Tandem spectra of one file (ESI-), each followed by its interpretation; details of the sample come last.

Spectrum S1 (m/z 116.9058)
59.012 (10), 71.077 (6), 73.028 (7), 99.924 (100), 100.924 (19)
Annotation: Reads as inorganic or metal-containing ion. A better scan would help confirm this. The spectrum may be mixed. Eluted at 65 s. CE 21.5.

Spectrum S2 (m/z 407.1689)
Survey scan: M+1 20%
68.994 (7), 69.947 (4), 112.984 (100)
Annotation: Composition C19H26F3O6-; not identified further. This ion alone may not settle the call. Eluted at 65 s. CE 21.5.

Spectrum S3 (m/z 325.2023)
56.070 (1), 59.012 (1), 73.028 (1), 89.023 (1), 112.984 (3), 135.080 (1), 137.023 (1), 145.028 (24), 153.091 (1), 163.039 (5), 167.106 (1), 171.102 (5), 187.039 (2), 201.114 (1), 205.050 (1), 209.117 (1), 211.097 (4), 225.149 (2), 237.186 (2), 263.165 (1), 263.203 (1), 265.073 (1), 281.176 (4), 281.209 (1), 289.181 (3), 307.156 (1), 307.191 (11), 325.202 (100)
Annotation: Likely formula C18H30O5 ([M-H]-, ion C18H29O5-). The spectrum may be mixed. Eluted at 62 s. CE 21.5.

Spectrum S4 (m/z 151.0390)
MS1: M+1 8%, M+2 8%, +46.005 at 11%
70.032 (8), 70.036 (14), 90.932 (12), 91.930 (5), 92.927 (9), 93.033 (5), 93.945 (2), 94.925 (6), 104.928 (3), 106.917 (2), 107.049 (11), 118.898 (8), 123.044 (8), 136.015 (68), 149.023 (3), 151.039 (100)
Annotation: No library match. Formula: undetermined. Precursor loses CO to 123.044, CO2 to 107.049. Eluted at 65 s. CE 21.5.

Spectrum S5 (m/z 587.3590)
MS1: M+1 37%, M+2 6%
71.012 (2), 221.154 (19, C14H21O2-), 236.105 (38, C13H16O4-•), 293.176 (100, C17H25O4-)
Annotation: Tentative composition C34H51O8-. Eluted at 68 s. CE 21.5.

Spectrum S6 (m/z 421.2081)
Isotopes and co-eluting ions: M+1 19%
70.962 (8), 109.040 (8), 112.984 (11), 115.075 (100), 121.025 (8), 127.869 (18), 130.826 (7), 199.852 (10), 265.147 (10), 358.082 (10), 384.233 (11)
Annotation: Tentative composition C19H33O10-. A better scan would help confirm this. Eluted at 68 s. CE 21.5.

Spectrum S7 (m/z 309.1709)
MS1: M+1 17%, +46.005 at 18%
72.055 (2), 97.028 (1), 99.007 (62), 101.059 (2), 112.984 (5), 117.018 (6), 137.096 (5), 167.107 (3, C10H15O2-), 167.120 (1), 171.102 (13, C9H15O3-), 179.107 (6, C11H15O2-), 185.117 (2), 195.101 (2), 207.138 (3, C13H19O2-), 208.090 (1), 208.110 (4), 209.118 (2), 209.154 (41, C13H21O2-), 219.175 (5, C15H23O- (loss of C2H2O4)), 221.190 (4), 223.097 (2), 223.133 (3), 236.105 (7, C13H16O4-•), 237.149 (3, C14H21O3- (loss of C3H4O2)), 247.170 (4, C16H23O2- (loss of CH2O3)), 252.100 (7, C13H16O5-•), 265.181 (30, C16H25O3- (loss of CO2)), 273.185 (1), 281.175 (2), 291.163 (3), 291.196 (18), 309.171 (100, precursor)
Annotation: Likely formula C17H26O5 ([M-H]-, ion C17H25O5-). Eluted at 63 s. CE 21.5.

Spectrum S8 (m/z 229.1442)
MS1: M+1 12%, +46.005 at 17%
59.012 (1), 82.930 (1), 99.007 (2), 100.039 (1), 101.902 (1), 111.007 (1), 115.039 (1), 115.075 (1), 116.928 (1), 129.054 (3), 167.107 (1, C10H15O2- (loss of C2H6O2)), 167.143 (2, C11H19O- (loss of CH2O3)), 182.988 (5), 183.102 (1, C10H15O3- (loss of C2H6O)), 185.117 (1, C10H17O3- (loss of C2H4O)), 185.154 (7, C11H21O2- (loss of CO2)), 211.133 (8, C12H19O3- (loss of H2O)), 229.144 (100, precursor)
Annotation: Likely formula C12H22O4 ([M-H]-, ion C12H21O4-). Likely class: Fatty Acyls. Eluted at 64 s. CE 21.5.
Candidates for C12H22O4 [M-H]-, with the chance of each: Dodecanedioic acid, O=C(O)CCCCCCCCCCC(=O)O: 0.30; 2-heptyl-3-methylbutanedioic acid, CCCCCCCC(C(=O)O)C(C)C(=O)O: 0.15; none of these: 0.55

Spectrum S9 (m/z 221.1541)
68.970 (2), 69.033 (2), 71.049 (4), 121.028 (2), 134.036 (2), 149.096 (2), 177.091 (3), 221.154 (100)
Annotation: Tentative composition C14H21O2-. The spectrum may be mixed. Eluted at 68 s. CE 21.5.

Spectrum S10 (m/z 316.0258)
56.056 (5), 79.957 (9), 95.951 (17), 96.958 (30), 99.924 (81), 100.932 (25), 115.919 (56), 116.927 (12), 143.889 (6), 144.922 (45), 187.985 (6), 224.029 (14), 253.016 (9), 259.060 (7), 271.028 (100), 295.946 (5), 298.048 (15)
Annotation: Reads as inorganic or metal-containing ion. The spectrum may be mixed. Eluted at 65 s. CE 21.5.

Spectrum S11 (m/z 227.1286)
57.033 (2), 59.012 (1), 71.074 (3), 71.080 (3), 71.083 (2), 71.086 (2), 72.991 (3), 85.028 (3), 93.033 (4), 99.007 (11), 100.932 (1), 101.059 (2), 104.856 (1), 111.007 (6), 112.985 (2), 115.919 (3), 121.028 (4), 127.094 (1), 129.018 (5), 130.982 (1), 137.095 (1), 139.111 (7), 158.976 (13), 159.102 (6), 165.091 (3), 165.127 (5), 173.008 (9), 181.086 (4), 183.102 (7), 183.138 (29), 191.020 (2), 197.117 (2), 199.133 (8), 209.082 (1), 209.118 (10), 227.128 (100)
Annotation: Tentative composition C12H19O4-. The spectrum may be mixed. Eluted at 62 s. CE 21.5.

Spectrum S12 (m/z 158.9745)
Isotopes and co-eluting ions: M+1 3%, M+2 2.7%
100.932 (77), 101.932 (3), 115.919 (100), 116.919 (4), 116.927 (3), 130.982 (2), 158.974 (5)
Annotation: Reads as inorganic or metal-containing ion. Eluted at 66 s. CE 21.5.

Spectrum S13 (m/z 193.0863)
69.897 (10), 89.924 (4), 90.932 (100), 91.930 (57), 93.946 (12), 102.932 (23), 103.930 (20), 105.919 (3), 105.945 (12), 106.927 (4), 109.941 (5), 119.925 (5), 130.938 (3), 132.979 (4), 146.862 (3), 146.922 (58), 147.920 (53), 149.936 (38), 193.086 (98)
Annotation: Reads as inorganic or metal-containing ion. The spectrum may be mixed. Eluted at 68 s. CE 21.5.

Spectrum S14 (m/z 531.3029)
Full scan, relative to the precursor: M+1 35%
265.148 (100, C12H25O4S-)
Annotation: Composition C24H51O8S2-; not identified further. Likely class: Organic sulfuric acids and derivatives. This ion alone may not settle the call. Eluted at 68 s. CE 21.5.

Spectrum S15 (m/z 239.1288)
83.012 (6), 93.033 (43), 151.112 (13), 154.062 (7), 167.107 (5, C10H15O2- (loss of C3H4O2)), 195.085 (3), 195.101 (3), 195.138 (100, C12H19O2- (loss of CO2)), 196.142 (2), 221.118 (6, C13H17O3- (loss of H2O)), 223.028 (27), 239.129 (69, precursor)
Annotation: Likely formula C13H20O4 ([M-H]-, ion C13H19O4-). A better scan would help confirm this. The spectrum may be mixed. Eluted at 65 s. CE 21.5.

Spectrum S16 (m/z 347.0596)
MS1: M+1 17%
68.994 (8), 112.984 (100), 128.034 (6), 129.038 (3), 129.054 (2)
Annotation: Tentative composition C11H14F3O9-. This ion alone may not settle the call. Eluted at 64 s. CE 21.5.

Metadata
Source: Solanum lycopersicum
Instrument: Thermo Q Exactive Plus Orbitrap
Study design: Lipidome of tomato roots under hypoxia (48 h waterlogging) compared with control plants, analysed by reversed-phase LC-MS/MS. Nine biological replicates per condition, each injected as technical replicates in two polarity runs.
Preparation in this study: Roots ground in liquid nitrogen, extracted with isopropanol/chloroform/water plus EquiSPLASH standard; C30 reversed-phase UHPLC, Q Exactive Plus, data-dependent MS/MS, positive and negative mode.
Method: C30 reversed phase, negative mode
Treatment: control (no waterlogging)
Material: roots
Strain: Moneymaker
Extract: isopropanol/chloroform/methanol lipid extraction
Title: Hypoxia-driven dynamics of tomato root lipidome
